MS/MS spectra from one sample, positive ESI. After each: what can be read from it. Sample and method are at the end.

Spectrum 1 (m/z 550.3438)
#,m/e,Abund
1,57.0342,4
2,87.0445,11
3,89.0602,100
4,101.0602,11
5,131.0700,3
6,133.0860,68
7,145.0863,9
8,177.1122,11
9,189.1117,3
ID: [M+NH4]+ of C23H48O13; a weak lead is OCCOCCOCCOCC(COCCOCCO)(COCCOCCO)COCCOCCO or something close to it. Estimated probability 0.51. Retention 3.3 min.
Peak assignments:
87.0445: C4H7O2+
89.0602: C4H9O2+
101.0602: C5H9O2+
133.0860: C6H13O3+
145.0863: C7H13O3+
177.1122: C8H17O4+

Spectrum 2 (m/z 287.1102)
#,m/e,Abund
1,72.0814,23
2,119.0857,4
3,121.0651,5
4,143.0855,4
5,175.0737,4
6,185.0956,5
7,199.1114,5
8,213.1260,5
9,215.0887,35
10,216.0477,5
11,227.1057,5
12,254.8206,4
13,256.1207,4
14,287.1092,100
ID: Ion formula C11H20NaO7+; adduct and structure open. This ion alone may not settle the call. Retention 3.4 min.

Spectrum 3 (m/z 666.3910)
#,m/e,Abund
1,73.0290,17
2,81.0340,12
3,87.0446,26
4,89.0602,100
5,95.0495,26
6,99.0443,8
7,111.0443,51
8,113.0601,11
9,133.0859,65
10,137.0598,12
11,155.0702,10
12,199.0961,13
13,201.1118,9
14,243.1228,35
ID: Best ion formula, uncertain: C28H60NO16+. This ion alone may not settle the call. Estimated probability 0.55. Retention 3.4 min.
Peak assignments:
73.0290: C3H5O2+
81.0340: C5H5O+
87.0446: C4H7O2+
89.0602: C4H9O2+
95.0495: C6H7O+
99.0443: C5H7O2+
111.0443: C6H7O2+
113.0601: C6H9O2+
133.0859: C6H13O3+
137.0598: C8H9O2+
155.0702: C8H11O3+
199.0961: C10H15O4+
201.1118: C10H17O4+
243.1228: C12H19O5+

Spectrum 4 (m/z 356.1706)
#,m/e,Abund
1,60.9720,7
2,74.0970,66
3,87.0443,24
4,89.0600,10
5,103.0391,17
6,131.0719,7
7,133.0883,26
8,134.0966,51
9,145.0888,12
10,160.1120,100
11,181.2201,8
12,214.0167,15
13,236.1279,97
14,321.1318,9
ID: C17H26NO7+; most likely C17H25NO7 as [M+H]+. No structure assigned. Class: Benzene and substituted derivatives. Estimated probability 0.72. Retention 3.4 min.
Peak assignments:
74.0970: C4H12N+
87.0443: C4H7O2+
89.0600: C4H9O2+
103.0391: C4H7O3+
133.0883: C9H11N+•
134.0966: C9H12N+
145.0888: C10H11N+•
160.1120: C11H14N+
236.1279: C13H18NO3+

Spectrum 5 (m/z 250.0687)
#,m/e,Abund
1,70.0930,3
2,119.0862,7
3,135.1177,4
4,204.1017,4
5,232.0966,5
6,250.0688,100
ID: Ion formula C10H13NNaO5+; adduct and structure open. This ion alone may not settle the call. Retention 3.4 min.

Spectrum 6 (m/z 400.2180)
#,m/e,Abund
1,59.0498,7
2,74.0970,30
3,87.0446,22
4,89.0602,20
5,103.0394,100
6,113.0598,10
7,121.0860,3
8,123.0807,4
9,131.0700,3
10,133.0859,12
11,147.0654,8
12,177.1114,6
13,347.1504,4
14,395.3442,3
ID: Best ion formula, uncertain: C16H34NO10+. Estimated probability 0.51. Retention 3.4 min.
Peak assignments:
59.0498: C3H7O+
74.0970: C4H12N+
87.0446: C4H7O2+
89.0602: C4H9O2+
103.0394: C4H7O3+
113.0598: C6H9O2+
133.0859: C6H13O3+
147.0654: C6H11O4+

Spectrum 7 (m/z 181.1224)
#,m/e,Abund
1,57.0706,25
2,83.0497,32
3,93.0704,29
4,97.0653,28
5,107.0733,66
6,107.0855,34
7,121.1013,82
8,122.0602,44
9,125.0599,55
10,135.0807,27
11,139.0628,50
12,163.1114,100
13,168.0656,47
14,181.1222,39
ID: C11H17O2+; most likely C11H16O2 as [M+H]+. No structure assigned. Estimated probability 0.82. Retention 3.4 min.
Peak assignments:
57.0706: C4H9+
83.0497: C5H7O+ (loss of C6H10O)
93.0704: C7H9+ (loss of C4H8O2)
97.0653: C6H9O+ (loss of C5H8O)
107.0855: C8H11+ (loss of C3H6O2)
121.1013: C9H13+ (loss of C2H4O2)
125.0599: C7H9O2+ (loss of C4H8)
135.0807: C9H11O+ (loss of C2H6O)
163.1114: C11H15O+ (loss of H2O)
181.1222: C11H17O2+ (precursor)

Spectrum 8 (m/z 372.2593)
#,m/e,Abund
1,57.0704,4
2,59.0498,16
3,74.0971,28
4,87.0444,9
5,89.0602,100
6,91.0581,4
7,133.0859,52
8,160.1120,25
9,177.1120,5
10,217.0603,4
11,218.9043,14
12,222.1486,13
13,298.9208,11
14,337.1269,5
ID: Ion formula C16H38NO8+; adduct and structure open. Class: Organooxygen compounds. A better scan would help confirm this. Estimated probability 0.97. Retention 3.5 min.
Peak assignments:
57.0704: C4H9+
59.0498: C3H7O+
87.0444: C4H7O2+
89.0602: C4H9O2+
133.0859: C6H13O3+
160.1120: C11H14N+
177.1120: C8H17O4+

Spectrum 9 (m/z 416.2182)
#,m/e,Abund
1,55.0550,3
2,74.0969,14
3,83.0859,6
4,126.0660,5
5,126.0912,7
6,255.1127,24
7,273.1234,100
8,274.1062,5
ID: Tentative formulas, best first: C22H30N3O5+, score 0.77. Top candidate: [M+H]+ of C22H29N3O5. Assuming C22H30N3O5+: main product ions: 273.1234 C15H17N2O3+, 255.1127 C15H15N2O2+, 126.0912 C7H12NO+, 126.0660 C5H8N3O+, 83.0859 C6H11+, 74.0969 C4H12N+. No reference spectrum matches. Retention 3.5 min.

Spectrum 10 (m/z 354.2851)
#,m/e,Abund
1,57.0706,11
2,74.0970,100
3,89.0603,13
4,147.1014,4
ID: Best ion formula, uncertain: C17H40NO6+. Estimated probability 0.53. Retention 3.5 min.
Peak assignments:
57.0706: C4H9+
89.0603: C4H9O2+
147.1014: C7H15O3+

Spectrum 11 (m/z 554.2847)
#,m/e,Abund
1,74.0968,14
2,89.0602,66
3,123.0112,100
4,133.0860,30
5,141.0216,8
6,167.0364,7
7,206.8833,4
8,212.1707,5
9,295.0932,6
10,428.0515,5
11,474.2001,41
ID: Fragments with one fitting formula: 133.0860 C6H13O3+, 89.0602 C4H9O2+, 74.0968 C4H12N+. No confident formula. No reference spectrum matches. Retention 3.5 min.

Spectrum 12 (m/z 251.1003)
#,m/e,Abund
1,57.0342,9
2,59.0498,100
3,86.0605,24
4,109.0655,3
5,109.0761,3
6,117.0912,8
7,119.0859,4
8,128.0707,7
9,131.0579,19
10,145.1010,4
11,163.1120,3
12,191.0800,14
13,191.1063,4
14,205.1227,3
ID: Best ion formula, uncertain: C12H15N2O4+. Estimated probability 0.73. Retention 3.5 min.
Peak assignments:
57.0342: C3H5O+
59.0498: C3H7O+
86.0605: C4H8NO+
128.0707: C6H10NO2+
145.1010: C11H13+

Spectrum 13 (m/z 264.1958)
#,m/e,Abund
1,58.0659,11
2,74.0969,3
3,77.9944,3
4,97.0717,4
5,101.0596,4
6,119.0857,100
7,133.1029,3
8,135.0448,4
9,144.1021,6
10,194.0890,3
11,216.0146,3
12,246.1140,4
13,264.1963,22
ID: C16H26NO2+; most likely C16H25NO2 as [M+H]+. No structure assigned. Estimated probability 0.87. Retention 3.5 min.
Peak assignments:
58.0659: C3H8N+
101.0596: C5H9O2+
119.0857: C9H11+
144.1021: C7H14NO2+
264.1963: C16H26NO2+ (precursor)

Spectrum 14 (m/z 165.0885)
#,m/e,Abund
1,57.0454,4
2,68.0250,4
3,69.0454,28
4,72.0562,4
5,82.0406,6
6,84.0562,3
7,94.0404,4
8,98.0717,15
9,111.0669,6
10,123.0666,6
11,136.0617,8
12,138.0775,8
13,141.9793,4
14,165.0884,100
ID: C6H9N6+; most likely C6H8N6 as [M+H]+. No structure assigned. Estimated probability 0.87. Retention 3.5 min.
Peak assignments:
57.0454: C2H5N2+
69.0454: C3H5N2+ (loss of C3H4N4)
82.0406: C3H4N3+ (loss of C3H5N3)
84.0562: C3H6N3+ (loss of C3H3N3)
94.0404: C4H4N3+ (loss of C2H5N3)
98.0717: C4H8N3+ (loss of C2HN3)
111.0669: C4H7N4+ (loss of C2H2N2)
123.0666: C5H7N4+ (loss of CH2N2)
136.0617: C5H6N5+ (loss of CH3N)
138.0775: C5H8N5+ (loss of HCN)
165.0884: C6H9N6+ (precursor)

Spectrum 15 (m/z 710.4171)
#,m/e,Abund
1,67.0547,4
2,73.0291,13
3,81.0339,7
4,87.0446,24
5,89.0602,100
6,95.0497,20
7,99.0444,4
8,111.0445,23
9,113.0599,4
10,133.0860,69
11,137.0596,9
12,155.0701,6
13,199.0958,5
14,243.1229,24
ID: Tentative formulas, best first: C30H64NO17+, score 0.56. Top candidate: [M+NH4]+ of C30H60O17. Assuming C30H64NO17+: fragment formulas: 243.1229 C12H19O5+, 199.0958 C10H15O4+, 155.0701 C8H11O3+, 137.0596 C8H9O2+, 133.0860 C6H13O3+, 113.0599 C6H9O2+, 111.0445 C6H7O2+, 99.0444 C5H7O2+, 95.0497 C6H7O+, 89.0602 C4H9O2+, 87.0446 C4H7O2+, 81.0339 C5H5O+, 73.0291 C3H5O2+. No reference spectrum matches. Retention 3.5 min.

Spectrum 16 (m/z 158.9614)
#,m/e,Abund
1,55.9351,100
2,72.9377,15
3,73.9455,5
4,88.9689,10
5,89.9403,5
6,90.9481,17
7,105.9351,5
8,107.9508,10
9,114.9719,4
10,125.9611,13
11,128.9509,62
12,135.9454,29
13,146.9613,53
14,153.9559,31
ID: Reads as inorganic or metal-containing ion. Estimated probability 0.80. Retention 3.6 min.

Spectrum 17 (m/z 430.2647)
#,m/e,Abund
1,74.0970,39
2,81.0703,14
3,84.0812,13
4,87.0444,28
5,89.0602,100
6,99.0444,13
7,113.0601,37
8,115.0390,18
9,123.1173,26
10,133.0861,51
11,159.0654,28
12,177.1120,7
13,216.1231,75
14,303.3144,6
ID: Ion formula C18H40NO10+; adduct and structure open. Class: Organooxygen compounds. A better scan would help confirm this. Estimated probability 0.95. Retention 3.6 min.
Peak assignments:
81.0703: C6H9+
87.0444: C4H7O2+
89.0602: C4H9O2+
99.0444: C5H7O2+
113.0601: C6H9O2+
115.0390: C5H7O3+
123.1173: C9H15+
133.0861: C6H13O3+
159.0654: C7H11O4+
177.1120: C8H17O4+
216.1231: C10H18NO4+

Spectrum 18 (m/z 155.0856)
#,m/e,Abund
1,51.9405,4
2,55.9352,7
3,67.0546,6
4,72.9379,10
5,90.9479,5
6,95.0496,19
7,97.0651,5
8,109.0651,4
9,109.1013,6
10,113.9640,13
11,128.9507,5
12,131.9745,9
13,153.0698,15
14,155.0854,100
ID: Best ion formula, uncertain: C12H11+. The call may need more than this one scan. Retention 3.6 min.

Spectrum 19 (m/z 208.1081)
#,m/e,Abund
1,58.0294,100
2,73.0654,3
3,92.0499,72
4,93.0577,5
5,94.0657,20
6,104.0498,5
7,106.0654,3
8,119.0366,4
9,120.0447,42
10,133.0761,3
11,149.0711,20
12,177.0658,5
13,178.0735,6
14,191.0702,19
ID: C10H14N3O2+; most likely C10H13N3O2 as [M+H]+. No structure assigned. Estimated probability 0.86. Retention 3.6 min.
Peak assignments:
58.0294: C2H4NO+
92.0499: C6H6N+
94.0657: C6H8N+
104.0498: C7H6N+
120.0447: C7H6NO+ (loss of C3H8N2O)
149.0711: C8H9N2O+ (loss of C2H5NO)
177.0658: C9H9N2O2+ (loss of CH5N)
Possible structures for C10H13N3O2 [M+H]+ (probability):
CNC(=O)C(=O)N(NC)c1ccccc1 (in silico) 0.12
1-(methylamino)-3-(2-oxoethyl)-1-phenylurea, CNN(C(=O)NCC=O)c1ccccc1 0.03
CNN(C(=O)N(C)C=O)c1ccccc1 (in silico) 0.03
other 0.82

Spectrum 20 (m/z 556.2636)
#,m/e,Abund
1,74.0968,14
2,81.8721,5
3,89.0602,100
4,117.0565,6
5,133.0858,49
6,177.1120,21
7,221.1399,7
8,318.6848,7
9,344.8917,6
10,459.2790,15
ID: Tentatively O=S(=O)(O)OCCOCCOCCOCCOCCOCCOCCOCCOCCOCCO (C20H42O14S, [M+NH4]+). Estimated probability 0.62. Retention 3.6 min.
Peak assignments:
89.0602: C4H9O2+
133.0858: C6H13O3+
177.1120: C8H17O4+
Possible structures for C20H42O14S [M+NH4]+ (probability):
O=S(=O)(O)OCCOCCOCCOCCOCCOCCOCCOCCOCCOCCO 0.62
other 0.38

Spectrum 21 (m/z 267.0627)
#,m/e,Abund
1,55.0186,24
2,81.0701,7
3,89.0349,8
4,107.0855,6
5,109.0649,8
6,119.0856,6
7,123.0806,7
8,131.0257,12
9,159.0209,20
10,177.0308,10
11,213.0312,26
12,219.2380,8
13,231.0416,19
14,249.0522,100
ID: Tentatively 3-[bis(2-carboxyethyl)phosphoryl]propanoic acid, O=C(O)CCP(=O)(CCC(=O)O)CCC(=O)O (C9H15O7P, [M+H]+). Class: Carboxylic acids and derivatives. Estimated probability 0.51. Retention 3.6 min.
Peak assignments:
55.0186: C3H3O+
81.0701: C6H9+
107.0855: C8H11+
109.0649: C7H9O+
119.0856: C9H11+
123.0806: C8H11O+
159.0209: C6H8O3P+
177.0308: C6H10O4P+ (loss of C3H6O3)
213.0312: C9H10O4P+ (loss of 3 H2O)
231.0416: C9H12O5P+ (loss of 2 H2O)
249.0522: C9H14O6P+ (loss of H2O)
Possible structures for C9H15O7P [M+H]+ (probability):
3-[bis(2-carboxyethyl)phosphoryl]propanoic acid, O=C(O)CCP(=O)(CCC(=O)O)CCC(=O)O 0.51
other 0.49

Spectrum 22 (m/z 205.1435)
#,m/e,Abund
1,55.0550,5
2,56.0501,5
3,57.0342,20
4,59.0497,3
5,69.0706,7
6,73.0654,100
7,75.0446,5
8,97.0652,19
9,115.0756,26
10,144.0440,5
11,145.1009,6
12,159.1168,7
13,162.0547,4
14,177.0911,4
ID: C10H21O4+; most likely C10H20O4 as [M+H]+. No structure assigned. Estimated probability 0.82. Retention 3.6 min.
Peak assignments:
55.0550: C4H7+
57.0342: C3H5O+
69.0706: C5H9+
73.0654: C4H9O+
75.0446: C3H7O2+
97.0652: C6H9O+
115.0756: C6H11O2+ (loss of C4H10O2)

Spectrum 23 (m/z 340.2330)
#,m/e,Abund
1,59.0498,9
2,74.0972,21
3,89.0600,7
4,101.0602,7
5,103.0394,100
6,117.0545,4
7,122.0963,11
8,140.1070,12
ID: Best ion formula, uncertain: C15H34NO7+. Estimated probability 0.58. Retention 3.6 min.
Peak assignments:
59.0498: C3H7O+
89.0600: C4H9O2+
101.0602: C5H9O2+
103.0394: C4H7O3+

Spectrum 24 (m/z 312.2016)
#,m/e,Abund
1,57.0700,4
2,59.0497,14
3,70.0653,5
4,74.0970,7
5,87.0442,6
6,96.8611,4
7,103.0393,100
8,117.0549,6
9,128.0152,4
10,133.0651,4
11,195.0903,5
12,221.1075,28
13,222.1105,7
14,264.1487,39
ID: C13H30NO7+; most likely C13H26O7 as [M+NH4]+. No structure assigned. Estimated probability 0.82. Retention 3.7 min.
Peak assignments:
59.0497: C3H7O+
87.0442: C4H7O2+
103.0393: C4H7O3+
117.0549: C5H9O3+

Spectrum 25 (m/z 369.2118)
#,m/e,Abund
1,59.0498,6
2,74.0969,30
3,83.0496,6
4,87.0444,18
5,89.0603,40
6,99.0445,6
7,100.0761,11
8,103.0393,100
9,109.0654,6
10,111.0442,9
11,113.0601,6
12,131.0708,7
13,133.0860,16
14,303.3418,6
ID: Best ion formula, uncertain: C16H33O9+. This ion alone may not settle the call. Estimated probability 0.89. Retention 3.7 min.
Peak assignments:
59.0498: C3H7O+
83.0496: C5H7O+
87.0444: C4H7O2+
89.0603: C4H9O2+
99.0445: C5H7O2+
103.0393: C4H7O3+
109.0654: C7H9O+
111.0442: C6H7O2+
113.0601: C6H9O2+
131.0708: C6H11O3+
133.0860: C6H13O3+

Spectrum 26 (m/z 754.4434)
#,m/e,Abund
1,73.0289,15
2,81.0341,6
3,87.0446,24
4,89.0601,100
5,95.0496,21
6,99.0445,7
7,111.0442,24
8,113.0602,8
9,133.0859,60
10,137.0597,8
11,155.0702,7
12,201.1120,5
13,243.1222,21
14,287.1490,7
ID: C32H68NO18+; most likely C16H32O9 as [2M+NH4]+. No structure assigned. This ion alone may not settle the call. Estimated probability 0.72. Retention 3.7 min.
Peak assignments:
73.0289: C3H5O2+
81.0341: C5H5O+
87.0446: C4H7O2+
89.0601: C4H9O2+
95.0496: C6H7O+
99.0445: C5H7O2+
111.0442: C6H7O2+
113.0602: C6H9O2+
133.0859: C6H13O3+
137.0597: C8H9O2+
155.0702: C8H11O3+
201.1120: C10H17O4+
243.1222: C12H19O5+
287.1490: C14H23O6+

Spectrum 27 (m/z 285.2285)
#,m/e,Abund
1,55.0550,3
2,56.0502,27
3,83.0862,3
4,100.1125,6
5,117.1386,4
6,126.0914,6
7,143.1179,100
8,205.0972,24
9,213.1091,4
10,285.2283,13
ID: Best ion formula, uncertain: C14H29N4O2+. Estimated probability 0.80. Retention 3.7 min.
Peak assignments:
56.0502: C3H6N+
100.1125: C6H14N+
126.0914: C7H12NO+
143.1179: C7H15N2O+
285.2283: C14H29N4O2+ (precursor)

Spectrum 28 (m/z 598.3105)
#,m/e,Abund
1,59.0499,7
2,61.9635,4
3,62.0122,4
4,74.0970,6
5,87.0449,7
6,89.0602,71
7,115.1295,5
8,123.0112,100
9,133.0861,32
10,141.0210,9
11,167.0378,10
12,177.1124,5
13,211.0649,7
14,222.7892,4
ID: Fragments with one fitting formula: 133.0861 C6H13O3+, 89.0602 C4H9O2+, 74.0970 C4H12N+. No confident formula. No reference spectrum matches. Retention 3.7 min.

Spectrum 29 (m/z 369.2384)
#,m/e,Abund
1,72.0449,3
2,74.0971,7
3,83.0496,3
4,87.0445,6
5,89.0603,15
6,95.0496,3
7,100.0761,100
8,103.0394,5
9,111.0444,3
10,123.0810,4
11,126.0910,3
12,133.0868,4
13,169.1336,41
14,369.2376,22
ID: Best ion formula, uncertain: C19H33N2O5+. Estimated probability 0.90. Retention 3.7 min.
Peak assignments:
74.0971: C4H12N+
87.0445: C4H7O2+
100.0761: C5H10NO+
103.0394: C4H7O3+
169.1336: C9H17N2O+
369.2376: C19H33N2O5+ (precursor)

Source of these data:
Source given for the study: environmental samples
Mass spectrometer: Q Exactive HF
Study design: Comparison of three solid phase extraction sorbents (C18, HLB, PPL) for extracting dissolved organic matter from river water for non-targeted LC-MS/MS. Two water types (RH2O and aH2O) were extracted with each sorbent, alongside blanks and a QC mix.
Preparation in this study: Solid phase extraction of river water on C18, HLB or PPL cartridges; analysis by LC-MS/MS on a Q Exactive HF.
Material: river water dissolved organic matter
Extract: PPL solid phase extraction
Study: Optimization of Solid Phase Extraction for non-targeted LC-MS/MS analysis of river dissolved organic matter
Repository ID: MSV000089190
